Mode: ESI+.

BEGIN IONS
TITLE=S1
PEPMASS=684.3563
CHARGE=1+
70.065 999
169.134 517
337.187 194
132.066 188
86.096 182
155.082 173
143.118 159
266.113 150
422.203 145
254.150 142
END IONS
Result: Low-mass fragments fit 169.134 C9H17N2O+, 155.082 C7H11N2O2+, 143.118 C7H15N2O+, 132.066 C5H10NO3+, 86.096 C5H12N+, 70.065 C4H8N+. Commonly read as 86.096 (leucine or isoleucine immonium), 70.065 (proline immonium), though other structures fit. Eluted at 2.6 min.

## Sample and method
Organism or sample type: Clostridium sporogenes
Instrument: Q Exactive
Preparation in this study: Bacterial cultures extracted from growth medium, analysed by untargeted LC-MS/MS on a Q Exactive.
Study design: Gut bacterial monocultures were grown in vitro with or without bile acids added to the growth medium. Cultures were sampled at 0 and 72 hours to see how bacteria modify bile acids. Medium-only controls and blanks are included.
Strain: G000007625 | Clostridium sporogenes ATCC 15579
Treatment: no bile acids (control)
Time: 72 h
Material: bacterial culture
Title: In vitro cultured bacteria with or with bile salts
